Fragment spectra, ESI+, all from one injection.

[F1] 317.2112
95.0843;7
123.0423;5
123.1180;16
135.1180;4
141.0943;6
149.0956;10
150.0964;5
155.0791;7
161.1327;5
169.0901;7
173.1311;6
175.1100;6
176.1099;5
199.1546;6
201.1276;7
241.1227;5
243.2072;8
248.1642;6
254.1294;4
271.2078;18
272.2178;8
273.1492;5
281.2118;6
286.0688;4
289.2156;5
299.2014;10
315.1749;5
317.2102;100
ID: Likely formula C20H28O3 ([M+H]+, ion C20H29O3+). Observed at 258 s.

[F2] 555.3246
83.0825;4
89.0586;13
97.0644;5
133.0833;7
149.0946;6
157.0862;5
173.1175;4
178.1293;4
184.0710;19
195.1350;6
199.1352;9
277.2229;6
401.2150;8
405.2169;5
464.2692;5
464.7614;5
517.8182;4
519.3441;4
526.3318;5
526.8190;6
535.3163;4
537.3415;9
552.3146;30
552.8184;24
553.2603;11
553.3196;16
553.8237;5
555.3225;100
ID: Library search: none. No formula scored well. Neutral losses: HF to 535.3163. Fragments with one fitting formula: 173.1175 C9H17O3+, 157.0862 C8H13O3+, 97.0644 C6H9O+. Observed at 259 s.

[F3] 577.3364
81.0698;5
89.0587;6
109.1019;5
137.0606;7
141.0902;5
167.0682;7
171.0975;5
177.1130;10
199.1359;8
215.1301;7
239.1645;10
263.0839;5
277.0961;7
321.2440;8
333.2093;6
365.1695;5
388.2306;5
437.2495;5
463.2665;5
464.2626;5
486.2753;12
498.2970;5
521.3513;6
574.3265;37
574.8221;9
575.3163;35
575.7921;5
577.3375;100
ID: Ion formula probably C32H49O9+. This scan alone may not settle the call. Observed at 260 s.

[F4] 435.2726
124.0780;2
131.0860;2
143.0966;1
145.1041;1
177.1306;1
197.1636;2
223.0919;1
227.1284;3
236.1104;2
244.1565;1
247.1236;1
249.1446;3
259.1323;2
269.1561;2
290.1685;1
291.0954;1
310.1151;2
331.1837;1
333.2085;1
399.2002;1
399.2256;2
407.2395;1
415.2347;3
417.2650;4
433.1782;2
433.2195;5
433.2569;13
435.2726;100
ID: Ion formula probably C23H40NaO6+. This scan alone may not settle the call. Observed at 260 s.

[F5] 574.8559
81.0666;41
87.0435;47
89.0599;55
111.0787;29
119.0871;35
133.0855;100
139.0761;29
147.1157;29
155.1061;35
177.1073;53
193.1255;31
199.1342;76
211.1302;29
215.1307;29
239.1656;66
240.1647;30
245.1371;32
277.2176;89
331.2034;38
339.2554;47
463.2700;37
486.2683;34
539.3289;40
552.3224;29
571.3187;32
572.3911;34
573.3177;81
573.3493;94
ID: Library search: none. No formula scored well. Fragments with one fitting formula: 133.0855 C6H13O3+, 89.0599 C4H9O2+, 87.0435 C4H7O2+. Commonly read as 133.0855 (polyethylene glycol unit), 89.0599 (polyethylene glycol unit), though other structures fit. Observed at 262 s.

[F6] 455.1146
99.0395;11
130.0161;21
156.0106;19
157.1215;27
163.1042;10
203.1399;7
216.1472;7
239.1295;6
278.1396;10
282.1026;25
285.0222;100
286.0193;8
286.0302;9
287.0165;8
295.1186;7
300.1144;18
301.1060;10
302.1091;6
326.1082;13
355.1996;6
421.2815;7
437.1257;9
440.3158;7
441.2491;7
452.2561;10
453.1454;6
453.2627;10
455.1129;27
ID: Likely formula C19H23ClN4O5S ([M+H]+, ion C19H24ClN4O5S+). This scan alone may not settle the call. Estimated probability 0.75. Observed at 264 s.
Candidates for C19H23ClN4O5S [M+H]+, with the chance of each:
  O=C(O)CCCCCCCC(=O)Nc1ccc(S(=O)(=O)Nc2ccc(Cl)nn2)cc1 (in silico): 0.13
  other: 0.87
Fragment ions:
  130.0161 C4H5ClN3+
  156.0106 C6H6NO2S+
  157.1215 C9H17O2+
  285.0222 C12H12ClNO3S+•
  286.0302 C12H13ClNO3S+ (C7H11N3O2 lost)
  287.0165 C9H8ClN4O5+ (C10H16S lost)
  295.1186 C16H15N4O2+ (C3H9ClO3S lost)
  300.1144 C18H19ClNO+ (CH5N3O4S lost)
  302.1091 C13H21ClN3OS+ (C6H3NO4 lost)
  326.1082 C15H21ClN3OS+ (C4H3NO4 lost)
  455.1129 C19H24ClN4O5S+ precursor

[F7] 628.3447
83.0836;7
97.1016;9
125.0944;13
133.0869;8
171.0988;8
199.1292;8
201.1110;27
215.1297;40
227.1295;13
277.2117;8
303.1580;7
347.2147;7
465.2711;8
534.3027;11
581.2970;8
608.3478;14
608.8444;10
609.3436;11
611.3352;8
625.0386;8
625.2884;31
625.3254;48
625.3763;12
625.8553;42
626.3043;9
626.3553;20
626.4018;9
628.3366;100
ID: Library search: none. No formula scored well. Fragments with one fitting formula: 97.1016 C7H13+. Observed at 266 s.

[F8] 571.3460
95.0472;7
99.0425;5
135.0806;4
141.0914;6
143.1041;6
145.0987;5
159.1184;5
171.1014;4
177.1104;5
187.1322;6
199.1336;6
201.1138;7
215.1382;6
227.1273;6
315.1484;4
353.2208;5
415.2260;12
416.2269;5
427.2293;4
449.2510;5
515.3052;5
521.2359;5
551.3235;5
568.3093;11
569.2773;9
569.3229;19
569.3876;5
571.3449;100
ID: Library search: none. No formula scored well. Fragments with one fitting formula: 171.1014 C9H15O3+, 141.0914 C8H13O2+, 135.0806 C9H11O+. Observed at 267 s.

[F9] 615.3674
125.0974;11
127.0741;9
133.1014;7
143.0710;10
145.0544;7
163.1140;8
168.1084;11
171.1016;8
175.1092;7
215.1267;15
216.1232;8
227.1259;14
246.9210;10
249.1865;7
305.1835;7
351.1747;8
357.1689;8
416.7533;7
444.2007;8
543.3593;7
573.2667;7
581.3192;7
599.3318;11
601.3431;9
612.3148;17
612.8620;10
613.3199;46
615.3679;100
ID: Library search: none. No formula scored well. Fragments with one fitting formula: 171.1016 C9H15O3+, 133.1014 C10H13+. Observed at 269 s.

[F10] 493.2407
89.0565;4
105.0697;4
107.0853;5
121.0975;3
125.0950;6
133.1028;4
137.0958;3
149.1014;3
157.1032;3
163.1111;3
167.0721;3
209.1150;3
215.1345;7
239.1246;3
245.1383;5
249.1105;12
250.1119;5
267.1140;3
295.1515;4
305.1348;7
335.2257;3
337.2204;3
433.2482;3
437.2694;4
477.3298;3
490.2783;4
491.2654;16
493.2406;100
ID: Ion formula probably C24H38NaO9+. Another ion of the same compound would help confirm this. Observed at 270 s.

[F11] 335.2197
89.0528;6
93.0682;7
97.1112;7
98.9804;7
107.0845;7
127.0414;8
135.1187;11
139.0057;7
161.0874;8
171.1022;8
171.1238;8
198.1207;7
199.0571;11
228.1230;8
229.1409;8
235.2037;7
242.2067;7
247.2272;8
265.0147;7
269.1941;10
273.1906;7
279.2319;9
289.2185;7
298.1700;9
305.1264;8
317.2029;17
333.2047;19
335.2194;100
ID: Ion formula probably C18H32NaO4+. Observed at 270 s.

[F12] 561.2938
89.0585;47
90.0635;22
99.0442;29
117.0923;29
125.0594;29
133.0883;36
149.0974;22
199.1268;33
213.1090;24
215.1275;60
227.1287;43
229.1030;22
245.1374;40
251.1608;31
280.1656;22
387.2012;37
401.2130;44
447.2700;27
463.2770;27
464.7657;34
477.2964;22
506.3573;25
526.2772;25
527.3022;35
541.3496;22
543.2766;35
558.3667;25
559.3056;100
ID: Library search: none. No formula scored well. Fragments with one fitting formula: 125.0594 C7H9O2+, 99.0442 C5H7O2+. Observed at 272 s.

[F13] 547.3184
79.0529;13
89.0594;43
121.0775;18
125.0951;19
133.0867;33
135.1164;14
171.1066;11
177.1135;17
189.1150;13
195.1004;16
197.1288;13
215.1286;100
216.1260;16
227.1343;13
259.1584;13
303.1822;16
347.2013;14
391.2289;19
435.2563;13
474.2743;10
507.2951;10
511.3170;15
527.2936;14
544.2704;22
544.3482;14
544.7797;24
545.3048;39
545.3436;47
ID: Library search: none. No formula scored well. Fragments with one fitting formula: 135.1164 C10H15+, 89.0594 C4H9O2+. Commonly read as 89.0594 (polyethylene glycol unit), though other structures fit. Observed at 273 s.

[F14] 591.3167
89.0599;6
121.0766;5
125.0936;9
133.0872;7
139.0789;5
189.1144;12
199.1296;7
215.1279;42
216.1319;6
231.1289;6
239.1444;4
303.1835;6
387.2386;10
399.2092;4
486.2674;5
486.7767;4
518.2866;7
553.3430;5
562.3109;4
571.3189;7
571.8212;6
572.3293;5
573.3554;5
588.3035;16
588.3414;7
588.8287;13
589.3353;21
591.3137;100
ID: Ion formula probably C30H48NaO10+. Another ion of the same compound would help confirm this. Observed at 273 s.

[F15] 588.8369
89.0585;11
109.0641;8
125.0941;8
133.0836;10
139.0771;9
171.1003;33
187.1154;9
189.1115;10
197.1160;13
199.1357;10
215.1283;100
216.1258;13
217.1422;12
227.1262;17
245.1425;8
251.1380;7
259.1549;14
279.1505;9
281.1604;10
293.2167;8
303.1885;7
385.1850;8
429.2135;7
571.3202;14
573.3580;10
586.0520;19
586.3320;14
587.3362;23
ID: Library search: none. No formula scored well. Observed at 274 s.

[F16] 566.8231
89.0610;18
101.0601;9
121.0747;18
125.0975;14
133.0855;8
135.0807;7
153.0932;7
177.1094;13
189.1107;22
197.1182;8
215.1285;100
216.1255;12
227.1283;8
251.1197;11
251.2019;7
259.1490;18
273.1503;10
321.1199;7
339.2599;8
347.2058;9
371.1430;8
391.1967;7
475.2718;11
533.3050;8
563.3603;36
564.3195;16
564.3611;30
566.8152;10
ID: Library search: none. No formula scored well. Fragments with one fitting formula: 135.0807 C9H11O+, 133.0855 C6H13O3+, 101.0601 C5H9O2+. Observed at 274 s.

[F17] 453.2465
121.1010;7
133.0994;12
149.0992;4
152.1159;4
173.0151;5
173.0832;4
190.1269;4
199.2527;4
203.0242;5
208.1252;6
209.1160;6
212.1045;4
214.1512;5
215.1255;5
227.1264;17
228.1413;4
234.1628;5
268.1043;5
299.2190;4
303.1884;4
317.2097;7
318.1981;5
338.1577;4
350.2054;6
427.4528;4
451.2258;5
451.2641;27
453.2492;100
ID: Possibly a dimer of the ion at 227.1264. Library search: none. No formula scored well. Fragments with one fitting formula: 121.1010 C9H13+. Observed at 275 s.

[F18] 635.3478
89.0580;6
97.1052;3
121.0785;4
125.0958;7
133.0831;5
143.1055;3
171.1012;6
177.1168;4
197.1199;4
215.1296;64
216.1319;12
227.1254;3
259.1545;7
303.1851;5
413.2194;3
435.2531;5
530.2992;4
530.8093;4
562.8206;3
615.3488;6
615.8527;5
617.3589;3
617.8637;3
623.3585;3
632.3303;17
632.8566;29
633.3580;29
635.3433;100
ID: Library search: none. No formula scored well. Fragments with one fitting formula: 171.1012 C9H15O3+, 125.0958 C8H13O+. Observed at 275 s.

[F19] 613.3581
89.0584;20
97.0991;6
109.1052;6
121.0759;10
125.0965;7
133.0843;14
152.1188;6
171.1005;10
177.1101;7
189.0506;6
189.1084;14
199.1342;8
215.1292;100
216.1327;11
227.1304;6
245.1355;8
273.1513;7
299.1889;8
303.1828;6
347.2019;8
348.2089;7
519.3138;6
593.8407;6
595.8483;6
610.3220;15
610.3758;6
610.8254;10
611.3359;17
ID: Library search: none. No formula scored well. Fragments with one fitting formula: 125.0965 C8H13O+, 121.0759 C7H9N2+. Observed at 275 s.
